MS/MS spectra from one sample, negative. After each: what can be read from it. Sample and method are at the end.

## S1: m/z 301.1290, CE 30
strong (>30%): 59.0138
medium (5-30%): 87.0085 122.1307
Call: Best ion formula, uncertain: C14H21O7-. The spectrum may be mixed. Eluted at 638 s.
Assigned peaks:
87.0085 = C3H3O3-
59.0138 = C2H3O2-

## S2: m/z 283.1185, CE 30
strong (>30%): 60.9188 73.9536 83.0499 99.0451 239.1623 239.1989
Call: Best ion formula, uncertain: C14H19O6-. A better scan would help confirm this. The spectrum may be mixed. Eluted at 639 s.

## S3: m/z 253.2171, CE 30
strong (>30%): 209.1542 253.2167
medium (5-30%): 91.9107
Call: Likely formula C16H30O2 ([M-H]-, ion C16H29O2-). A better scan would help confirm this. The spectrum may be mixed. Eluted at 639 s.
Assigned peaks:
253.2167 = C16H29O2- (precursor)
209.1542 = C13H21O2- loss of C3H8

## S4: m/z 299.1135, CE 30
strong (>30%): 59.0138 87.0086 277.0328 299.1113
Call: Best ion formula, uncertain: C14H19O7-. The spectrum may be mixed. Eluted at 639 s.
Assigned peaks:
299.1113 = C14H19O7- (precursor)
87.0086 = C3H3O3-
59.0138 = C2H3O2-

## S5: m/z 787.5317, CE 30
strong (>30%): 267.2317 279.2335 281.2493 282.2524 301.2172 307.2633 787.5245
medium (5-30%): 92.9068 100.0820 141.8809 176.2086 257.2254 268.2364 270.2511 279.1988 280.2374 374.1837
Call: Tentatively the lipid PS 36:2 (C42H78NO10P, [M-H]-). What was isolated is the M+1 isotope of that ion. Eluted at 639 s.

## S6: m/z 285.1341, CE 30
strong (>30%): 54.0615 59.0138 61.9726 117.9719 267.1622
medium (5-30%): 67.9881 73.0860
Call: Best ion formula, uncertain: C14H21O6-. A better scan would help confirm this. The spectrum may be mixed. Eluted at 639 s.

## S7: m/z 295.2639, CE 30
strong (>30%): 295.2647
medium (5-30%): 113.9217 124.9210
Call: Best ion formula, uncertain: C19H35O2-. A better scan would help confirm this. The spectrum may be mixed. Eluted at 639 s.

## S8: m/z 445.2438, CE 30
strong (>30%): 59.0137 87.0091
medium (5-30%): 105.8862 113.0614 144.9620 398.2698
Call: Best ion formula, uncertain: C22H37O9-. The spectrum may be mixed. Eluted at 639 s.
Assigned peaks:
113.0614 = C6H9O2-
87.0091 = C3H3O3-
59.0137 = C2H3O2-

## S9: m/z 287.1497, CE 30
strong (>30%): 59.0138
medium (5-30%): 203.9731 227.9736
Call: Best ion formula, uncertain: C14H23O6-. The spectrum may be mixed. Eluted at 639 s.
Assigned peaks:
59.0138 = C2H3O2-

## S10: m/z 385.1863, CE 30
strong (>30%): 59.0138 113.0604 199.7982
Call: Best ion formula, uncertain: C19H29O8-. The spectrum may be mixed. Eluted at 639 s.
Assigned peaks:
113.0604 = C6H9O2-
59.0138 = C2H3O2-

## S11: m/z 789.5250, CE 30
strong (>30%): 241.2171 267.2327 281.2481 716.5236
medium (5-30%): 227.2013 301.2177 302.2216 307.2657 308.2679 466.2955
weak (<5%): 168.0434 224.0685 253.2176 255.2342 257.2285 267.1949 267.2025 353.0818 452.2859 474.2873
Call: Probably PE 40:7, C45H76NO8P, as [M-H]-. What was isolated is the M+1 isotope of that ion. Eluted at 640 s.

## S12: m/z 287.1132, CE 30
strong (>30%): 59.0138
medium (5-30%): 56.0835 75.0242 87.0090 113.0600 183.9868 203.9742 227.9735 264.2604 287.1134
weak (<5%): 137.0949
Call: Best ion formula, uncertain: C13H19O7-. The spectrum may be mixed. Eluted at 640 s.
Assigned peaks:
287.1134 = C13H19O7- (precursor)
113.0600 = C6H9O2-
87.0090 = C3H3O3-
59.0138 = C2H3O2-

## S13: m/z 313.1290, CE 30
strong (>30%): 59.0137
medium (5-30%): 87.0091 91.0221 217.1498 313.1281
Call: Best ion formula, uncertain: C15H21O7-. A better scan would help confirm this. The spectrum may be mixed. Eluted at 640 s.
Assigned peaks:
313.1281 = C15H21O7- (precursor)
87.0091 = C3H3O3-
59.0137 = C2H3O2-

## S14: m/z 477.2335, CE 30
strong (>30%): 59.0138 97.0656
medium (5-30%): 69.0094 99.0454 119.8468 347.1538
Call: Best ion formula, uncertain: C22H37O11-. The spectrum may be mixed. Eluted at 640 s.
Assigned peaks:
99.0454 = C5H7O2-
97.0656 = C6H9O-
59.0138 = C2H3O2-

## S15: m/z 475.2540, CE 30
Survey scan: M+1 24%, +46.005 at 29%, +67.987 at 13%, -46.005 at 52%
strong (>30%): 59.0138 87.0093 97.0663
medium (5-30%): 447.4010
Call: Best ion formula, uncertain: C23H39O10-. Eluted at 640 s.
Assigned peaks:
97.0663 = C6H9O-
87.0093 = C3H3O3-
59.0138 = C2H3O2-

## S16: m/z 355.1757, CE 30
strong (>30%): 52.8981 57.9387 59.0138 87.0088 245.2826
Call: Best ion formula, uncertain: C18H27O7-. The spectrum may be mixed. Eluted at 641 s.
Assigned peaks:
87.0088 = C3H3O3-
59.0138 = C2H3O2-

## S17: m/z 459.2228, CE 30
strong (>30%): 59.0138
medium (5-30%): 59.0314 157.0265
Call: The ion is C22H35O10-. A better scan would help confirm this. The spectrum may be mixed. Eluted at 641 s.
Assigned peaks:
59.0138 = C2H3O2-

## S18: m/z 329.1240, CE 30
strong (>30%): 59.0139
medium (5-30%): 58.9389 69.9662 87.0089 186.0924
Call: Best ion formula, uncertain: C15H21O8-. The spectrum may be mixed. Eluted at 641 s.
Assigned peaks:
87.0089 = C3H3O3-
59.0139 = C2H3O2-

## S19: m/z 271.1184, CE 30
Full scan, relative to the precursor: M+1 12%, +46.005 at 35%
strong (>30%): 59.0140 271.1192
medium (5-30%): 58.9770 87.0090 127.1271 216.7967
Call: Best ion formula, uncertain: C13H19O6-. Eluted at 641 s.
Assigned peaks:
271.1192 = C13H19O6- (precursor)
87.0090 = C3H3O3-
59.0140 = C2H3O2-

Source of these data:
Sample origin: Caenorhabditis elegans
MS platform: Thermo Orbitrap ID-X Tribrid
Medium: NGM plates with OP50, 51 mM NaCl
Genotype: wild type
Material: whole worms (day 1 adults)
Time: day 1 adult
Method: negative mode lipidomics, C18
Run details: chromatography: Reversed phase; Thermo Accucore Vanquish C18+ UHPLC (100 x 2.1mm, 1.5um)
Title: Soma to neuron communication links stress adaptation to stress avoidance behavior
